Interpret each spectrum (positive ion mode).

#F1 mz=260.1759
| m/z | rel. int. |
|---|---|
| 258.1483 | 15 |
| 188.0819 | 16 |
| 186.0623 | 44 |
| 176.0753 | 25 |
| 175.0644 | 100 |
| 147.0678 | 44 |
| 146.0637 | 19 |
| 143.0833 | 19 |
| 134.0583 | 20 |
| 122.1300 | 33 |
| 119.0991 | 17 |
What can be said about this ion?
Reads as calcium adduct ion (CaC11H28N2O2+). It comes off at 7.2 min.

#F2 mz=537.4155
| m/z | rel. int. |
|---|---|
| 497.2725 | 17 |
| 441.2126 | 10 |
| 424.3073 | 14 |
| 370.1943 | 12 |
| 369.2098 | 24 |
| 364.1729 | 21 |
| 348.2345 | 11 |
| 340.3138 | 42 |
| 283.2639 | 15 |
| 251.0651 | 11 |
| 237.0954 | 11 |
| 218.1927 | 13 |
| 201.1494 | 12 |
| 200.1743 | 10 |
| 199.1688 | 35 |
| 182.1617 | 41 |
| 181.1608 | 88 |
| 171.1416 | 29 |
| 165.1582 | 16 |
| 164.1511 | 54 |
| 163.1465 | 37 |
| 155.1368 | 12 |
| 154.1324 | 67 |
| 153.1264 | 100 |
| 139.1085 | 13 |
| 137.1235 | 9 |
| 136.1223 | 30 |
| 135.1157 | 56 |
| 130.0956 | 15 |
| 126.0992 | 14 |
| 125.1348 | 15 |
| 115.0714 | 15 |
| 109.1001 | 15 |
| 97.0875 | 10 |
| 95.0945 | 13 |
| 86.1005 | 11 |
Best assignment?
Ion formula probably C32H57O6+. It comes off at 5.8 min.

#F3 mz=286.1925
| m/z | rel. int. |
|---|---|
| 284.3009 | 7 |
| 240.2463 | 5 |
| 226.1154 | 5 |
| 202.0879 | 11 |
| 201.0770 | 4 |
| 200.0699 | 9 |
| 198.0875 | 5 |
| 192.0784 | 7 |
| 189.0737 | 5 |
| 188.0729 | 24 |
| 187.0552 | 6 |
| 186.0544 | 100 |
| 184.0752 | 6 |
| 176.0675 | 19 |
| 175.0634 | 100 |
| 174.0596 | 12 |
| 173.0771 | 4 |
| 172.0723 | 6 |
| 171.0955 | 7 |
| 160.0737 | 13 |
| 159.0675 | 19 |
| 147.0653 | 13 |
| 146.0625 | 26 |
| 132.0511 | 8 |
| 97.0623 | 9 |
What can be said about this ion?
Reads as calcium adduct ion (CaC15H29NNa+). It comes off at 6.9 min.

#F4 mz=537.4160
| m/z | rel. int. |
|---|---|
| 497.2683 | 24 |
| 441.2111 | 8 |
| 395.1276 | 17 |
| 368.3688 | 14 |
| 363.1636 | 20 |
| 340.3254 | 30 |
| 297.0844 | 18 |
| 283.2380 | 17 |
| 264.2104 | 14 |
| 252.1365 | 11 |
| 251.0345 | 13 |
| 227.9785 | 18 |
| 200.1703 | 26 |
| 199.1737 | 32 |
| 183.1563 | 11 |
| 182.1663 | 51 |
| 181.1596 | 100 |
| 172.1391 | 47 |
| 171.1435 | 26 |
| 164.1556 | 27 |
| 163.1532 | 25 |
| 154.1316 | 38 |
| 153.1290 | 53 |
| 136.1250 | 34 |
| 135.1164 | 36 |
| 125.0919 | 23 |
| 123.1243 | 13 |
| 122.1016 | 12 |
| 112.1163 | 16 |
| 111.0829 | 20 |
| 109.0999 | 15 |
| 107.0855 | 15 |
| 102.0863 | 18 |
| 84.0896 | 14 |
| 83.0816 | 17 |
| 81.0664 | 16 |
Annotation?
Ion formula probably C32H57O6+. It comes off at 5.7 min.

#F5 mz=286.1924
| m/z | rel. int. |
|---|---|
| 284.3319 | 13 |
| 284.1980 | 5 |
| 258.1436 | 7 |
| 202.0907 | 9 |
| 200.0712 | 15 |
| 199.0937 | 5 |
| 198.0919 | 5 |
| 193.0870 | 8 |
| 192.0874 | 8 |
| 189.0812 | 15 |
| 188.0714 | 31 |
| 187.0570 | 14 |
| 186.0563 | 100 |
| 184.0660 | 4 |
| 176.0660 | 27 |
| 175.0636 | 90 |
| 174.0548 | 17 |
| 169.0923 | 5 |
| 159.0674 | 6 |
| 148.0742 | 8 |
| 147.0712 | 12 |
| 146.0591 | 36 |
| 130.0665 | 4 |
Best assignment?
Reads as calcium adduct ion (CaC17H28N+). It comes off at 5.7 min.

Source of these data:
Organism or sample type: Pseudomonas aeruginosa
Acquired on: microTOF LC
Preparation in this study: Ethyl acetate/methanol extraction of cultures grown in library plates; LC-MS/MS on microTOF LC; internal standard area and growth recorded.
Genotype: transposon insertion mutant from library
Strain: PA14
Extract: ethyl acetate/methanol
Data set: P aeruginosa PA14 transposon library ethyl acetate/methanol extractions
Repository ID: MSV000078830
